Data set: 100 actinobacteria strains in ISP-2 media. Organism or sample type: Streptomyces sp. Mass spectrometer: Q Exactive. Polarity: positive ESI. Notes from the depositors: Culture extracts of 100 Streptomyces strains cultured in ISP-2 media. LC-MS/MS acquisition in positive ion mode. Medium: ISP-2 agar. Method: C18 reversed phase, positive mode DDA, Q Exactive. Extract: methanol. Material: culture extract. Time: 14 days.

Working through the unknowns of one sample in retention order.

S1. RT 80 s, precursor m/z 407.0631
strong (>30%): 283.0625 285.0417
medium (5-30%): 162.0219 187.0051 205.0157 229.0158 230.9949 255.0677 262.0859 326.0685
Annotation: Reads as iron adduct ion (FeC14H23O10+).

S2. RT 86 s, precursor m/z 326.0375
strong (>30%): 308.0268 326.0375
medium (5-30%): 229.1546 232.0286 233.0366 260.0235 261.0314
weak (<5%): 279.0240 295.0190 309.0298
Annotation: Likely Urothion, CSc1c(C(O)CO)sc2nc3nc(N)[nH]c(=O)c3nc12 (C11H11N5O3S2, [M+H]+). Class: Pteridines and derivatives.
Structure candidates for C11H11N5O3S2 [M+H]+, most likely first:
Urothion, CSc1c(C(O)CO)sc2nc3nc(N)[nH]c(=O)c3nc12 77%
not listed 23%
Peaks:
232.0286 = C9H6N5OS+ (C2H6O2S lost)
233.0366 = C9H7N5OS+•
260.0235 = C10H6N5O2S+ (CH6OS lost)
261.0314 = C10H7N5O2S+•
308.0268 = C11H10N5O2S2+ (H2O lost)
326.0375 = C11H12N5O3S2+ precursor

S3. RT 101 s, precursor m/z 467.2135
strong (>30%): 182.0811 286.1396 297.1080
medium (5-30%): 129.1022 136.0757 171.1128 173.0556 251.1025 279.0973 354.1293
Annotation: C21H31N4O8+; most likely C21H30N4O8 as [M+H]+. No structure assigned. Class: Polypeptides.
Peaks:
129.1022 = C6H13N2O+
136.0757 = C8H10NO+
171.1128 = C8H15N2O2+
173.0556 = C6H9N2O4+
182.0811 = C9H12NO3+
251.1025 = C12H15N2O4+
279.0973 = C13H15N2O5+
286.1396 = C12H20N3O5+
297.1080 = C13H17N2O6+
354.1293 = C15H20N3O7+

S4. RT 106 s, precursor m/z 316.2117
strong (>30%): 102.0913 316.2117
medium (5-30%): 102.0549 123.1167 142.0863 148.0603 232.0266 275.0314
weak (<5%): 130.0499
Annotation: Best ion formula, uncertain: C16H30NO5+.
Structure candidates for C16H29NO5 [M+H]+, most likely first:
CC1(C)CC(OC(=O)CCCC(=O)O)CC(C)(C)N1CCO (in silico) 12%
not listed 88%
Peaks:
102.0549 = C4H8NO2+
102.0913 = C5H12NO+
123.1167 = C9H15+
130.0499 = C5H8NO3+
142.0863 = C7H12NO2+
148.0603 = C5H10NO4+
316.2117 = C16H30NO5+ precursor

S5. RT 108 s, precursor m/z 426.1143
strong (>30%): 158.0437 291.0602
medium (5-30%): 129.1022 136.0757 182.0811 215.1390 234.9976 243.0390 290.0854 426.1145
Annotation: C14H22N5NaO7P+; most likely C14H22N5O7P as [M+Na]+. No structure assigned. Class: Purine nucleotides.
Structure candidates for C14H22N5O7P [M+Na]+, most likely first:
B-Factor, CCCCOP(=O)(O)OC1C(CO)OC(n2cnc3c(N)ncnc32)C1O 30%
CCCCOP(=O)(O)OC1C(O)C(CO)OC1n1cnc2c(N)ncnc21 (in silico) 4%
not listed 66%
Peaks:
129.1022 = C6H13N2O+
136.0757 = C8H10NO+
158.0437 = C5H5N5Na+
426.1145 = C14H22N5NaO7P+ precursor

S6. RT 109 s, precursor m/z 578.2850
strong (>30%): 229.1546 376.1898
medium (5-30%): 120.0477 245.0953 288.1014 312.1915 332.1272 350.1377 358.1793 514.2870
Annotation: Best ion formula, uncertain: C24H44N5O9S+.
Peaks:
120.0477 = C4H10NOS+
229.1546 = C11H21N2O3+
312.1915 = C15H26N3O4+
332.1272 = C13H22N3O5S+
350.1377 = C13H24N3O6S+
358.1793 = C16H28N3O4S+
376.1898 = C16H30N3O5S+
514.2870 = C23H40N5O8+ (CH4OS lost)

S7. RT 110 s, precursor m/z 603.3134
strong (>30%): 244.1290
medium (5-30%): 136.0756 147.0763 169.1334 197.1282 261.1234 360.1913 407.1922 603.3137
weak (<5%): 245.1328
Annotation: Likely CC(C)C(N)C(=O)N1CCCC1C(=O)NC(Cc1ccc(O)cc1)C(=O)N1CCCC1C(=O)NC(CCC(N)=O)C(=O)O or a close isomer (C29H42N6O8, [M+H]+). Class: Polypeptides.
Structure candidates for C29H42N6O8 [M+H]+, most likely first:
CC(C)C(N)C(=O)N1CCCC1C(=O)NC(Cc1ccc(O)cc1)C(=O)N1CCCC1C(=O)NC(CCC(N)=O)C(=O)O 77%
not listed 23%
Peaks:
136.0756 = C8H10NO+
147.0763 = C5H11N2O3+
169.1334 = C9H17N2O+
197.1282 = C10H17N2O2+
244.1290 = C10H18N3O4+
261.1234 = C14H17N2O3+
360.1913 = C19H26N3O4+
407.1922 = C19H27N4O6+
603.3137 = C29H43N6O8+ precursor

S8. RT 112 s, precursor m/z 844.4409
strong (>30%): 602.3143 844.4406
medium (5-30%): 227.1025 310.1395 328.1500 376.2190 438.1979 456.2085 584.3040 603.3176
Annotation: Best ion formula, uncertain: C36H62N9O14+.
Peaks:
227.1025 = C10H15N2O4+
844.4406 = C36H62N9O14+ precursor

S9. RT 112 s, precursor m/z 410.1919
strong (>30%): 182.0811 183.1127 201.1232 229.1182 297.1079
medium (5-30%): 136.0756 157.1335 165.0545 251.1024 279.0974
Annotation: [M+H]+ of C19H27N3O7; a weak lead is Ile-Asp-Tyr, CCC(C)C(N)C(=O)NC(CC(=O)O)C(=O)NC(Cc1ccc(O)cc1)C(=O)O or something close to it. Class: Polypeptides.
Peaks:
136.0756 = C8H10NO+
157.1335 = C8H17N2O+
165.0545 = C9H9O3+
182.0811 = C9H12NO3+
183.1127 = C9H15N2O2+
201.1232 = C9H17N2O3+
229.1182 = C10H17N2O4+
251.1024 = C12H15N2O4+
279.0974 = C13H15N2O5+
297.1079 = C13H17N2O6+

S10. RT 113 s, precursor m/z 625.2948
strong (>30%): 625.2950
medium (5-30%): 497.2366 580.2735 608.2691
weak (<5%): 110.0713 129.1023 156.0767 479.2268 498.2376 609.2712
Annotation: C29H42N6NaO8+; most likely C29H42N6O8 as [M+Na]+. No structure assigned.
Peaks:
110.0713 = C5H8N3+
129.1023 = C6H13N2O+
156.0767 = C6H10N3O2+
580.2735 = C28H39N5NaO7+ (CH3NO lost)
608.2691 = C29H39N5NaO8+ (NH3 lost)
625.2950 = C29H42N6NaO8+ precursor

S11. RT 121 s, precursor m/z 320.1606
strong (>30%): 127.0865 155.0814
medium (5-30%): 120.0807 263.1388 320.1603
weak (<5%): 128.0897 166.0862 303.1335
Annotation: Likely Gly-Pro-Phe, NCC(=O)N1CCCC1C(=O)NC(Cc1ccccc1)C(=O)O or a close isomer (C16H21N3O4, [M+H]+). Class: Polypeptides.
Structure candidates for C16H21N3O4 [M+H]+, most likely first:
Gly-Pro-Phe, NCC(=O)N1CCCC1C(=O)NC(Cc1ccccc1)C(=O)O 74%
not listed 26%
Peaks:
120.0807 = C8H10N+
127.0865 = C6H11N2O+
155.0814 = C7H11N2O2+
166.0862 = C9H12NO2+
263.1388 = C14H19N2O3+ (C2H3NO lost)
303.1335 = C16H19N2O4+ (NH3 lost)
320.1603 = C16H22N3O4+ precursor

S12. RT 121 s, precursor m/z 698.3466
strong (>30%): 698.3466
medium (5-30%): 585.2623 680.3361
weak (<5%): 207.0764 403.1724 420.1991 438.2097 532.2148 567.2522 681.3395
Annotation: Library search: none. Ranked ion formulas (unconfirmed): C33H52N3O13+ (score 0.11, explains 94%). Precursor loses H2O to 680.3361.

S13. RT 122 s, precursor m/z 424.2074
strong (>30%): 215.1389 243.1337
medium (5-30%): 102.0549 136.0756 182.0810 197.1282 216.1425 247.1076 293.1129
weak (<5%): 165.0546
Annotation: [M+H]+ of C20H29N3O7; a weak lead is Ile-Tyr-Glu, CCC(C)C(N)C(=O)NC(Cc1ccc(O)cc1)C(=O)NC(CCC(=O)O)C(=O)O or something close to it.
Peaks:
102.0549 = C4H8NO2+
136.0756 = C8H10NO+
165.0546 = C9H9O3+
182.0810 = C9H12NO3+
197.1282 = C10H17N2O2+
215.1389 = C10H19N2O3+
243.1337 = C11H19N2O4+
247.1076 = C13H15N2O3+
293.1129 = C14H17N2O5+

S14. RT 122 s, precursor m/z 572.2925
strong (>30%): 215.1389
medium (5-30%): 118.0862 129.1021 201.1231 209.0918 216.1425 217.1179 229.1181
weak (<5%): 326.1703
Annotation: C25H42N5O10+; most likely C25H41N5O10 as [M+H]+. No structure assigned.
Peaks:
118.0862 = C5H12NO2+
129.1021 = C6H13N2O+
201.1231 = C9H17N2O3+
209.0918 = C10H13N2O3+
215.1389 = C10H19N2O3+
217.1179 = C9H17N2O4+
229.1181 = C10H17N2O4+
326.1703 = C15H24N3O5+

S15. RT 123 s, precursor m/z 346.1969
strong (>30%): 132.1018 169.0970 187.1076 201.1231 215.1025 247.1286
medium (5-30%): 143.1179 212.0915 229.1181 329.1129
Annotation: [M+H]+ of C15H27N3O6; a weak lead is Ile-Asp-Val, CCC(C)C(N)C(=O)NC(CC(=O)O)C(=O)NC(C(=O)O)C(C)C or something close to it. Class: Polypeptides.
Peaks:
132.1018 = C6H14NO2+
143.1179 = C7H15N2O+
169.0970 = C8H13N2O2+
187.1076 = C8H15N2O3+
201.1231 = C9H17N2O3+
212.0915 = C10H14NO4+
215.1025 = C9H15N2O4+
229.1181 = C10H17N2O4+
247.1286 = C10H19N2O5+ (C5H9NO lost)

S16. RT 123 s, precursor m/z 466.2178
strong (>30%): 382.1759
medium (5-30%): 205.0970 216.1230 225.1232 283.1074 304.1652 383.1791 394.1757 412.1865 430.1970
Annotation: C22H32N3O8+; most likely C22H31N3O8 as [M+H]+. No structure assigned.
Peaks:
205.0970 = C11H13N2O2+
216.1230 = C10H18NO4+
225.1232 = C11H17N2O3+
304.1652 = C16H22N3O3+
382.1759 = C21H24N3O4+ (CH8O4 lost)
394.1757 = C22H24N3O4+ (H8O4 lost)
412.1865 = C22H26N3O5+ (3 H2O lost)
430.1970 = C22H28N3O6+ (2 H2O lost)

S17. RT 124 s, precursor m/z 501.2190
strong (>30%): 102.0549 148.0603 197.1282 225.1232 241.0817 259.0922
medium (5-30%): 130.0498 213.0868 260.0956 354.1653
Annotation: C21H33N4O10+; most likely C21H32N4O10 as [M+H]+. No structure assigned. Class: Polypeptides.
Structure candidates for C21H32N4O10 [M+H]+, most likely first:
CC(C)CC(NC(=O)C1CCC(=O)N1)C(=O)NC(CCC(=O)O)C(=O)NC(CCC(=O)O)C(=O)O (in silico) 8%
CCC(C)C(NC(=O)C1CCC(=O)N1)C(=O)NC(CCC(=O)O)C(=O)NC(CCC(=O)O)C(=O)O (in silico) 7%
not listed 85%
Peaks:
102.0549 = C4H8NO2+
130.0498 = C5H8NO3+
148.0603 = C5H10NO4+
197.1282 = C10H17N2O2+
213.0868 = C9H13N2O4+
225.1232 = C11H17N2O3+
241.0817 = C10H13N2O5+
259.0922 = C10H15N2O6+
354.1653 = C16H24N3O6+

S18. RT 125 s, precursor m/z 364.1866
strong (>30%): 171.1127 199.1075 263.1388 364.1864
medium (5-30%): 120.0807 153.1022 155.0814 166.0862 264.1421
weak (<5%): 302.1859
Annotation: Likely Thr-Pro-Phe, CC(O)C(N)C(=O)N1CCCC1C(=O)NC(Cc1ccccc1)C(=O)O or a close isomer (C18H25N3O5, [M+H]+). Class: Polypeptides.
Structure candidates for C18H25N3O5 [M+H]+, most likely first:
Thr-Pro-Phe, CC(O)C(N)C(=O)N1CCCC1C(=O)NC(Cc1ccccc1)C(=O)O 75%
not listed 25%
Peaks:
120.0807 = C8H10N+
153.1022 = C8H13N2O+
155.0814 = C7H11N2O2+
166.0862 = C9H12NO2+
171.1127 = C8H15N2O2+
199.1075 = C9H15N2O3+
263.1388 = C14H19N2O3+
302.1859 = C17H24N3O2+ (CH2O3 lost)
364.1864 = C18H26N3O5+ precursor

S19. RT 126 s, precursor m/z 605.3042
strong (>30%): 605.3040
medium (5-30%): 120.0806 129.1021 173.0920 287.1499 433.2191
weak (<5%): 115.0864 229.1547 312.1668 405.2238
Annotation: C27H41N8O8+; most likely C27H40N8O8 as [M+H]+. No structure assigned.
Peaks:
115.0864 = C5H11N2O+
120.0806 = C8H10N+
129.1021 = C6H13N2O+
173.0920 = C7H13N2O3+
229.1547 = C11H21N2O3+
433.2191 = C20H29N6O5+
605.3040 = C27H41N8O8+ precursor

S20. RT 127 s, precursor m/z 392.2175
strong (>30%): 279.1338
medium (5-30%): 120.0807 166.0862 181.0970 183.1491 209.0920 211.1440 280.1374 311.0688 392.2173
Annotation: [M+H]+ of C20H29N3O5; a weak lead is Ile-Pro-Tyr, CCC(C)C(N)C(=O)N1CCCC1C(=O)NC(Cc1ccc(O)cc1)C(=O)O or something close to it. Class: Carboxylic acids and derivatives.
Structure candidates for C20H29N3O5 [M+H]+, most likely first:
Ile-Pro-Tyr, CCC(C)C(N)C(=O)N1CCCC1C(=O)NC(Cc1ccc(O)cc1)C(=O)O 15%
Leu-Pro-Tyr, CC(C)CC(N)C(=O)N1CCCC1C(=O)NC(Cc1ccc(O)cc1)C(=O)O 11%
not listed 74%
Peaks:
120.0807 = C8H10N+
166.0862 = C9H12NO2+
181.0970 = C9H13N2O2+
183.1491 = C10H19N2O+
209.0920 = C10H13N2O3+
211.1440 = C11H19N2O2+
279.1338 = C14H19N2O4+
392.2173 = C20H30N3O5+ precursor

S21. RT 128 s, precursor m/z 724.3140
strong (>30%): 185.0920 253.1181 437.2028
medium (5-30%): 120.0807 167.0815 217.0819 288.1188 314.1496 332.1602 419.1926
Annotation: C31H46N7O13+; most likely C31H45N7O13 as [M+H]+. No structure assigned. Class: Polypeptides.
Structure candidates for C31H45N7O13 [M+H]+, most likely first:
CC(NC(=O)C(CCC(=O)O)NC(=O)C(N)CO)C(=O)N1CCCC1C(=O)NC(CO)C(=O)NC(Cc1ccccc1)C(=O)NC(CO)C(=O)O (in silico) 16%
CC(NC(=O)C(CO)NC(=O)C(N)CCC(=O)O)C(=O)N1CCCC1C(=O)NC(CO)C(=O)NC(Cc1ccccc1)C(=O)NC(CO)C(=O)O (in silico) 4%
not listed 80%
Peaks:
120.0807 = C8H10N+
167.0815 = C8H11N2O2+
185.0920 = C8H13N2O3+
217.0819 = C8H13N2O5+
253.1181 = C12H17N2O4+
314.1496 = C17H20N3O3+

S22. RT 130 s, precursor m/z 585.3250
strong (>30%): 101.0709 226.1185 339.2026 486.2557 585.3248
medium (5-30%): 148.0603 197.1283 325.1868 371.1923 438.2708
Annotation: [M+H]+ of C26H44N6O9; a weak lead is CC(C)CC(NC(=O)C(CCC(N)=O)NC(=O)C1CCCN1C(=O)C(N)C(C)C)C(=O)NC(CCC(=O)O)C(=O)O or something close to it. Class: Polypeptides.
Structure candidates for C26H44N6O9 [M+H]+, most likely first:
CC(C)CC(NC(=O)C(CCC(N)=O)NC(=O)C1CCCN1C(=O)C(N)C(C)C)C(=O)NC(CCC(=O)O)C(=O)O 22%
CCC(C)C(NC(=O)C(CCC(N)=O)NC(=O)C1CCCN1C(=O)C(N)C(C)C)C(=O)NC(CCC(=O)O)C(=O)O (in silico) 4%
not listed 74%
Peaks:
101.0709 = C4H9N2O+
148.0603 = C5H10NO4+
197.1283 = C10H17N2O2+
226.1185 = C10H16N3O3+
371.1923 = C16H27N4O6+
486.2557 = C21H36N5O8+ (C5H9NO lost)
585.3248 = C26H45N6O9+ precursor

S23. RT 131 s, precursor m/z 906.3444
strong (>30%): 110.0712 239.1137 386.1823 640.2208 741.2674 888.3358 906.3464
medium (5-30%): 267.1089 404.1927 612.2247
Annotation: C38H52N9O17+; most likely C38H51N9O17 as [M+H]+. No structure assigned.
Peaks:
110.0712 = C5H8N3+
888.3358 = C38H50N9O16+ (H2O lost)
906.3464 = C38H52N9O17+ precursor

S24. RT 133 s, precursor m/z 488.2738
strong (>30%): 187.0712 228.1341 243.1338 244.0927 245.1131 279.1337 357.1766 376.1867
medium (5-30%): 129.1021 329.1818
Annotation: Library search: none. No confident formula.

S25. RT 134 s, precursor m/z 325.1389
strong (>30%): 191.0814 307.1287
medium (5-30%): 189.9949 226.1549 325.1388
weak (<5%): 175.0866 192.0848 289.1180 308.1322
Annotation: [M+H]+ of C15H20N2O6; best candidate, uncertain: Quinoxalinedione + 2Methyl +, Cc1cc2[nH]c(=O)c(=O)n(CC(O)C(O)C(O)CO)c2cc1C. Class: Diazanaphthalenes.
Structure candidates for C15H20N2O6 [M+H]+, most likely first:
Quinoxalinedione + 2Methyl +, Cc1cc2[nH]c(=O)c(=O)n(CC(O)C(O)C(O)CO)c2cc1C 57%
CC1NC(=O)c2ccccc2N(CC(O)C(O)C(O)CO)C1=O 4%
Cc1cc2[nH]c(=O)c(=O)[nH]c2c(CC(O)C(O)C(O)CO)c1C 4%
not listed 35%
Peaks:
175.0866 = C10H11N2O+
191.0814 = C10H11N2O2+
289.1180 = C15H17N2O4+ (2 H2O lost)
307.1287 = C15H19N2O5+ (H2O lost)
325.1388 = C15H21N2O6+ precursor

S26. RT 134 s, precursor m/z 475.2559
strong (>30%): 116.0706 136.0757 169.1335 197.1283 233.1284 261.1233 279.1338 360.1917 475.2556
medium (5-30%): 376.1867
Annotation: C24H35N4O6+; most likely C24H34N4O6 as [M+H]+. No structure assigned. Class: Polypeptides. A better scan would help confirm this.
Structure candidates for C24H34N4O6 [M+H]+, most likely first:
CC(C)C(N)C(=O)N1CCCC1C(=O)NC(Cc1ccc(O)cc1)C(=O)N1CCCC1C(=O)O (in silico) 18%
not listed 82%
Peaks:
116.0706 = C5H10NO2+
136.0757 = C8H10NO+
169.1335 = C9H17N2O+
197.1283 = C10H17N2O2+
233.1284 = C13H17N2O2+
261.1233 = C14H17N2O3+
279.1338 = C14H19N2O4+
360.1917 = C19H26N3O4+
376.1867 = C19H26N3O5+ (C5H9NO lost)
475.2556 = C24H35N4O6+ precursor

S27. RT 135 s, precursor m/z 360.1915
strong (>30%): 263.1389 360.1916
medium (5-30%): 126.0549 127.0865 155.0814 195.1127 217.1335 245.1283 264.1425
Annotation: [M+H]+ of C19H25N3O4; a weak lead is Pro-Pro-Phe, O=C(O)C(Cc1ccccc1)NC(=O)C1CCCN1C(=O)C1CCCN1 or something close to it. Class: Polypeptides.
Structure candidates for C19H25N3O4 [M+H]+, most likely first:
Pro-Pro-Phe, O=C(O)C(Cc1ccccc1)NC(=O)C1CCCN1C(=O)C1CCCN1 53%
Pro-Phe-Pro, O=C(NC(Cc1ccccc1)C(=O)N1CCCC1C(=O)O)C1CCCN1 7%
Phe-Pro-Pro, NC(Cc1ccccc1)C(=O)N1CCCC1C(=O)N1CCCC1C(=O)O 3%
not listed 37%
Peaks:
126.0549 = C6H8NO2+
127.0865 = C6H11N2O+
155.0814 = C7H11N2O2+
195.1127 = C10H15N2O2+
217.1335 = C13H17N2O+
245.1283 = C14H17N2O2+
263.1389 = C14H19N2O3+ (C5H7NO lost)
360.1916 = C19H26N3O4+ precursor

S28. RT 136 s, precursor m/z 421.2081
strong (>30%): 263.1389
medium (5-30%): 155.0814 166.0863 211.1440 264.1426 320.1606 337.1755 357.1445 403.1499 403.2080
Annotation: Best ion formula, uncertain: C20H29N4O6+.
Structure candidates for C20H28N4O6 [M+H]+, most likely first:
CC(O)C(N)C(=O)NCC(=O)N1CCCC1C(=O)NC(Cc1ccccc1)C(=O)O (in silico) 5%
CC(O)C(NC(=O)CN)C(=O)N1CCCC1C(=O)NC(Cc1ccccc1)C(=O)O (in silico) 4%
CC(NC(=O)C(N)CO)C(=O)N1CCCC1C(=O)NC(Cc1ccccc1)C(=O)O (in silico) 3%
not listed 88%
Peaks:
155.0814 = C7H11N2O2+
166.0863 = C9H12NO2+
211.1440 = C11H19N2O2+
263.1389 = C14H19N2O3+
320.1606 = C16H22N3O4+
337.1755 = C17H25N2O5+ (C3H4N2O lost)
357.1445 = C19H21N2O5+ (CH8N2O lost)

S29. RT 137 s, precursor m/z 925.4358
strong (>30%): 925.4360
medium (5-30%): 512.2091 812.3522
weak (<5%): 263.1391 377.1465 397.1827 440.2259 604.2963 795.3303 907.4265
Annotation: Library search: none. No confident formula. Precursor loses H2O to 907.4265.

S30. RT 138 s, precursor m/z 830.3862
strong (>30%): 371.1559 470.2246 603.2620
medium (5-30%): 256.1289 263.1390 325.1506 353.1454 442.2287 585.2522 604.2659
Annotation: Best ion formula, uncertain: C34H56N9O15+.
Peaks:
256.1289 = C11H18N3O4+
263.1390 = C14H19N2O3+

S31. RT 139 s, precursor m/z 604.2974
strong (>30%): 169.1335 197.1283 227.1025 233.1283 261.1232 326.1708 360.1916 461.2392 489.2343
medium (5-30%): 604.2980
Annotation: Likely beta-casochemotide-1, CC(C)C(NC(=O)C1CCCN1C(=O)C(N)Cc1ccc(O)cc1)C(=O)NC(CCC(=O)O)C(=O)N1CCCC1C(=O)O or a close isomer (C29H41N5O9, [M+H]+). Class: Polypeptides.
Structure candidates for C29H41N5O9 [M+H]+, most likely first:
beta-casochemotide-1, CC(C)C(NC(=O)C1CCCN1C(=O)C(N)Cc1ccc(O)cc1)C(=O)NC(CCC(=O)O)C(=O)N1CCCC1C(=O)O 74%
not listed 26%
Peaks:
169.1335 = C9H17N2O+
197.1283 = C10H17N2O2+
227.1025 = C10H15N2O4+
233.1283 = C13H17N2O2+
261.1232 = C14H17N2O3+
326.1708 = C15H24N3O5+
360.1916 = C19H26N3O4+
461.2392 = C23H33N4O6+
489.2343 = C24H33N4O7+
604.2980 = C29H42N5O9+ precursor

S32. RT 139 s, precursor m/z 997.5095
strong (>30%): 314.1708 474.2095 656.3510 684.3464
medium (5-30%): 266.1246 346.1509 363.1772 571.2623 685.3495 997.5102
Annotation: C46H69N12O13+; most likely C46H68N12O13 as [M+H]+. No structure assigned.
Structure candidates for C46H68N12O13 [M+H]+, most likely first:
CC(C)CC(NC(=O)C1CCCN1C(=O)C(CCC(N)=O)NC(=O)C(Cc1cnc[nH]1)NC(=O)C1CCCN1C(=O)C1CCC(=O)N1)C(=O)N1CCCC1C(=O)N1CCCC1C(=O)NC(C(=O)O)C(C)O (in silico) 8%
CCC(C)C(NC(=O)C1CCCN1C(=O)C(CCC(N)=O)NC(=O)C(Cc1cnc[nH]1)NC(=O)C1CCCN1C(=O)C1CCC(=O)N1)C(=O)N1CCCC1C(=O)N1CCCC1C(=O)NC(C(=O)O)C(C)O (in silico) 3%
not listed 89%

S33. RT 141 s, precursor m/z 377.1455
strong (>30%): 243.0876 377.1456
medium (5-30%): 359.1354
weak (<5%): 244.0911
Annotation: Likely Riboflavin, Cc1cc2nc3c(=O)[nH]c(=O)nc-3n(CC(O)C(O)C(O)CO)c2cc1C (C17H20N4O6, [M+H]+). Class: Pteridines and derivatives.
Structure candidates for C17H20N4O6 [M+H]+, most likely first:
Riboflavin, Cc1cc2nc3c(=O)[nH]c(=O)nc-3n(CC(O)C(O)C(O)CO)c2cc1C 89%
not listed 11%
Peaks:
359.1354 = C17H19N4O5+ (H2O lost)
377.1456 = C17H21N4O6+ precursor

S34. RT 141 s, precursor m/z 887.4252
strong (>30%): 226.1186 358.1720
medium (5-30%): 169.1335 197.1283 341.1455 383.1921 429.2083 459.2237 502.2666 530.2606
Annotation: Best ion formula, uncertain: C40H59N10O13+.
Peaks:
169.1335 = C9H17N2O+
197.1283 = C10H17N2O2+
226.1186 = C10H16N3O3+
